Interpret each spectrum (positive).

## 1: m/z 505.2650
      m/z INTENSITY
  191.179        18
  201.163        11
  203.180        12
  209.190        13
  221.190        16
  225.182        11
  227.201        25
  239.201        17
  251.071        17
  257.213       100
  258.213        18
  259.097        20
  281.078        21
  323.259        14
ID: Formula: undetermined. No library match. Retention 3.0 min.

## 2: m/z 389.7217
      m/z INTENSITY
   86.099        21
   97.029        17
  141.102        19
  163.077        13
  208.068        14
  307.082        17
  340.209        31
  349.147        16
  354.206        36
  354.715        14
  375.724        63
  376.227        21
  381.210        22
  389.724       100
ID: Low-mass fragments fit 97.029 C5H5O2+. Formula: undetermined. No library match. Retention 3.0 min.

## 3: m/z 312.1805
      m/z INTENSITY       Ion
   81.071         9   C6H9+
   95.085         4  C7H11+
  121.105         3
  128.035         3 C5H6NO3+
  137.132        25 C10H17+
  140.034         2 C6H6NO3+
  149.096         3 C10H13O+
  158.043         3
  167.110         3
  176.055         7 C6H10NO5+
  177.057         2
  229.085         2
  284.187         3 C15H26NO4+ (CO lost)
  312.182       100 C16H26NO5+ precursor
ID: Likely formula C16H25NO5 ([M+H]+, ion C16H26NO5+). Retention 3.0 min.

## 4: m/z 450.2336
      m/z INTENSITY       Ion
   79.055         9   C6H7+
   93.070        30   C7H9+
  107.086        10  C8H11+
  119.086        14  C9H11+
  121.101        99  C9H13+
  122.104         9
  145.049         8 C6H9O4+
  149.096        54 C10H13O+
  167.107        62 C10H15O2+
  293.140        33
  311.149       100
  312.154        20
  329.163         9
  369.151        63
ID: Likely formula C20H32O10 ([M+NH4]+, ion C20H36NO10+). Retention 3.1 min.
Chance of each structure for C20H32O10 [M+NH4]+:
- C=CC(C)(O)CCC=C(C)C(=O)OCC1OC(OC(C)(C)C(=O)O)C(O)C(O)C1O: 21%
- something else: 79%

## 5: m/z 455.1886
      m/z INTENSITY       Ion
  121.100         2  C9H13+
  133.102         1
  165.127         2 C11H17O+
  191.144         3 C13H19O+
  207.138         2 C13H19O2+
  209.154         6 C13H21O2+
  229.086         5 C14H13O3+
  309.130         2 C14H22NaO6+
  351.143         3
  369.152        40 C16H26NaO8+ (C4H6O2 lost)
  370.156         8
  371.156         1
  437.182         1
  455.189       100 C20H32NaO10+ precursor
ID: Likely formula C20H32O10 ([M+Na]+, ion C20H32NaO10+). Retention 3.1 min.

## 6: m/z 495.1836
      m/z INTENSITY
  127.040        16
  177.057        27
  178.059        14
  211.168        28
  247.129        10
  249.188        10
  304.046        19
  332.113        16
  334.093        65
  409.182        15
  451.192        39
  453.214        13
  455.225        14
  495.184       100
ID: Best ion formula, uncertain: C22H32NaO11+. This scan alone may not settle the call. Retention 3.1 min.

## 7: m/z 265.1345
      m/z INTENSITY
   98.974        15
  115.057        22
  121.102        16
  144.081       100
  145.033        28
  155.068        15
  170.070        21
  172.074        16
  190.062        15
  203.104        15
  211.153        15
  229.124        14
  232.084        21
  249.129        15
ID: Best ion formula, uncertain: C17H17N2O+. This scan alone may not settle the call. Some main peaks are unassigned, so the spectrum may be mixed. Retention 3.1 min.

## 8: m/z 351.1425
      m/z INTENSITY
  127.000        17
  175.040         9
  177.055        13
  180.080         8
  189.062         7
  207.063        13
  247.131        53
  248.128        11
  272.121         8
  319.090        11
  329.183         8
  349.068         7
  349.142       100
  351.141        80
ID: Best ion formula, uncertain: C16H24NaO7+. This scan alone may not settle the call. Retention 3.1 min.

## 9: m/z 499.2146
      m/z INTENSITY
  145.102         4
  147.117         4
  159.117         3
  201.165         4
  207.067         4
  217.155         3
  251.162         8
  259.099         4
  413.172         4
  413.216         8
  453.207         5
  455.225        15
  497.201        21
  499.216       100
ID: Best ion formula, uncertain: C22H36NaO11+. Retention 3.2 min.

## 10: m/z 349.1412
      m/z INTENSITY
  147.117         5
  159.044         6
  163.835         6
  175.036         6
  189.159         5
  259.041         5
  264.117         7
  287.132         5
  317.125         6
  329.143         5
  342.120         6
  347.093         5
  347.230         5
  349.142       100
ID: Best ion formula, uncertain: C20H22NaO4+. This scan alone may not settle the call. Retention 3.2 min.

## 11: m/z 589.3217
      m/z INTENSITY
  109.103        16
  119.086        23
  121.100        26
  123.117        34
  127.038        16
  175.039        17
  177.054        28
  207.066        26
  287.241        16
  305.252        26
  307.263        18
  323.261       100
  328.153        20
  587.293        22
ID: Composition C29H49O12+; not identified further. This scan alone may not settle the call. Retention 3.2 min.

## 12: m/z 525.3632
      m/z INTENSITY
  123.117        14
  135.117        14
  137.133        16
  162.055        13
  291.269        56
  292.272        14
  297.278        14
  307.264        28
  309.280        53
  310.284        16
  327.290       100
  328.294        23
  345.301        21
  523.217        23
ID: Likely formula C26H52O10 ([M+H]+, ion C26H53O10+). Retention 3.3 min.

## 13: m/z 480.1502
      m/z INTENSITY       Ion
  159.116         6 C12H15+
  214.050         6 C12H8NO3+
  229.076         9
  251.068        56
  252.072        11
  257.070        25
  285.060        14 C12H13O8+
  288.054         7
  289.054         7
  303.073        38 C15H13NO6+•
  318.097       100 C16H16NO6+
  319.102        17
  377.196         6
  480.151        52 C22H26NO11+ precursor
ID: Likely formula C22H25NO11 ([M+H]+, ion C22H26NO11+). Likely class: Quinolines and derivatives. Retention 3.3 min.

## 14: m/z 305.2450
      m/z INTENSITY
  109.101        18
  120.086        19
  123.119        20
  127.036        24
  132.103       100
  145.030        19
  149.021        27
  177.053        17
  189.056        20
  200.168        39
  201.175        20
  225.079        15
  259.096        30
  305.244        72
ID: Best ion formula, uncertain: C15H33N2O4+. This scan alone may not settle the call. Some main peaks are unassigned, so the spectrum may be mixed. Retention 3.3 min.

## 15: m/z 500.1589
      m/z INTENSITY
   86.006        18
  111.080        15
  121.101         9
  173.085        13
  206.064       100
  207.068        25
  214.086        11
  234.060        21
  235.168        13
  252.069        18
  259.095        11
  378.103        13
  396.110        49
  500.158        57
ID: Low-mass fragments fit 121.101 C9H13+. Formula: undetermined. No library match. Retention 3.3 min.

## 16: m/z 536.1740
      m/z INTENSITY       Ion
  121.100        22
  147.045        19 C9H7O2+
  167.107        17 C10H15O2+
  175.038        41
  207.066       100 C11H11O4+
  208.071        20
  259.097        32 C15H15O4+
  271.135        14 C20H17N+•
  281.078        35 C15H14NaO4+
  288.123        36 C16H18NO4+
  311.147        17 C14H24NaO6+
  369.120        15 C20H19NO6+•
  375.108        30 C19H19O8+
  536.174        53 C23H31NNaO12+ precursor
ID: Best ion formula, uncertain: C23H31NNaO12+. This scan alone may not settle the call. Retention 3.3 min.

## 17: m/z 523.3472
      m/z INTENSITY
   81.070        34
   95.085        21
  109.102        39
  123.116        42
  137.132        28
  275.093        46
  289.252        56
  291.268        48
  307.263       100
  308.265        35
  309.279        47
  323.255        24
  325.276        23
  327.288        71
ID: Low-mass fragments fit 137.132 C10H17+, 123.116 C9H15+, 95.085 C7H11+, 81.070 C6H9+. Formula: undetermined. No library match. Retention 3.3 min.

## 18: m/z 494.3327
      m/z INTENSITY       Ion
   85.029         6 C4H5O2+
  117.033         5  C8H5O+
  145.028        35 C9H5O2+
  149.060         6 C9H9O2+
  177.055        83 C10H9O3+
  178.057        15
  225.188         5
  247.170         5 C16H23O2+
  278.242         4
  296.264         8
  314.267        11
  332.283        33
  333.281         8
  494.332       100 C24H48NO9+ precursor
ID: Best ion formula, uncertain: C24H48NO9+. Retention 3.3 min.

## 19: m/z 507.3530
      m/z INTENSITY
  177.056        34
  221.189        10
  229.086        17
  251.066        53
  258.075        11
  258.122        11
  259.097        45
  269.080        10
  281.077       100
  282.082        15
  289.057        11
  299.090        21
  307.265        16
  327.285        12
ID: Best ion formula, uncertain: C26H51O9+. Another ion of the same compound would help confirm this. Some main peaks are unassigned, so the spectrum may be mixed. Retention 3.3 min.

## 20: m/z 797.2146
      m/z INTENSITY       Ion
  103.039        13 C4H7O3+
  109.029         8 C6H5O2+
  127.039        32 C6H7O3+
  145.049        26 C6H9O4+
  162.055         7
  177.055        12 C10H9O3+
  187.110         7
  207.066         8
  215.108        11
  233.118         9 C14H17O3+
  332.053        25 C16H12O8+•
  347.076       100 C17H15O8+
  348.080        21
  395.171         8 C20H27O8+
ID: Likely formula C35H40O21 ([M+H]+, ion C35H41O21+). Retention 3.4 min.

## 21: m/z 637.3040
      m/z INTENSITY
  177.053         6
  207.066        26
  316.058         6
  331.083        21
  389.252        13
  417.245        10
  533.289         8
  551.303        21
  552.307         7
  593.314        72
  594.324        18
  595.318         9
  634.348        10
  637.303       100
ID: Neutral losses: CO2 to 593.314, C3H2O3 to 551.303. Formula: undetermined. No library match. Retention 3.4 min.

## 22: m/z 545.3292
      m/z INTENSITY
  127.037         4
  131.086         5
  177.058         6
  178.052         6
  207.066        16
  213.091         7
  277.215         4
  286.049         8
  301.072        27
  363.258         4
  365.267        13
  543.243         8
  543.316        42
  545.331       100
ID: Formula: undetermined. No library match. Retention 3.4 min.

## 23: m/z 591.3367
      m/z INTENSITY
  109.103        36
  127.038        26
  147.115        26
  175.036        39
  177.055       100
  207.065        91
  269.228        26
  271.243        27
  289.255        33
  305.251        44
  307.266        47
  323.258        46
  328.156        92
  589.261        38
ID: Formula: undetermined. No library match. Retention 3.4 min.

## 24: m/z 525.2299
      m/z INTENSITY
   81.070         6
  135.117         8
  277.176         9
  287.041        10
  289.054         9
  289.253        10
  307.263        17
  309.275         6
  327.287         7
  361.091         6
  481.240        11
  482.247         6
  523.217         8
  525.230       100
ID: Best ion formula, uncertain: C24H38NaO11+. This scan alone may not settle the call. Retention 3.4 min.

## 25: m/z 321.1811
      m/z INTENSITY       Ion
   86.096        54 C5H12N+
  120.081        62 C8H10N+
  121.084         9
  128.107        62 C7H14NO+
  129.110         7
  131.050         4
  149.060         4
  156.103        46 C8H14NO2+
  166.088       100
  167.088        12
  259.100         3
  281.080        16
  299.090         3
  321.180         4 C17H25N2O4+ precursor
ID: Likely formula C17H24N2O4 ([M+H]+, ion C17H25N2O4+). This scan alone may not settle the call. Retention 3.4 min.
Chance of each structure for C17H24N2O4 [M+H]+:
- CC(=O)NC(CC(C)C)C(=O)NC(Cc1ccccc1)C(=O)O: 15%
- something else: 85%

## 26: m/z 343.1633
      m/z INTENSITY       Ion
   81.067         1
   95.089         1
  148.052         1
  177.101         1
  188.069         7 C9H11NNaO2+
  196.095        17 C8H15NNaO3+
  197.105         1 C11H14N2Na+
  220.994         1
  239.078         1
  284.065         5
  312.061         3
  314.041         1
  330.074         3
  343.165       100 C17H24N2NaO4+ precursor
ID: Best ion formula, uncertain: C17H24N2NaO4+. Retention 3.4 min.

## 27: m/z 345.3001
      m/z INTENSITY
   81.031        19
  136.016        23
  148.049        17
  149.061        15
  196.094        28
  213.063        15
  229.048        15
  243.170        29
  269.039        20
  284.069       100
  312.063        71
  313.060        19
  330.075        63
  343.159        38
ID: Formula: undetermined. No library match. Retention 3.4 min.

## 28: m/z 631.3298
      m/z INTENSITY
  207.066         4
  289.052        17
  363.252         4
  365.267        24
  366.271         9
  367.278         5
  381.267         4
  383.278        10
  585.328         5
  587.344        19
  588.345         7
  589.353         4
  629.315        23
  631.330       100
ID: Likely formula C29H52O13 ([M+Na]+, ion C29H52NaO13+). Retention 3.5 min.

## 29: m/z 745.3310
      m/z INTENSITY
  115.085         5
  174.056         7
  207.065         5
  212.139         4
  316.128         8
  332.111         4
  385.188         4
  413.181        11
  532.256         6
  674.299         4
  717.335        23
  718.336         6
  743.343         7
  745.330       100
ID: Neutral losses: CO to 717.335. Formula: undetermined. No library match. Retention 3.5 min.

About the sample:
Source: Citrus sinensis
Mass spectrometer: maXis 4G
Study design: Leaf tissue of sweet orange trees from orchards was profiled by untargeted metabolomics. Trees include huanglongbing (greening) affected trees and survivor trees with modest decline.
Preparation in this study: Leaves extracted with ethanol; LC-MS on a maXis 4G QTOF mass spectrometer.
Extract: ethanol
Method: maXis 4G LC-MS
Material: leaf
Title: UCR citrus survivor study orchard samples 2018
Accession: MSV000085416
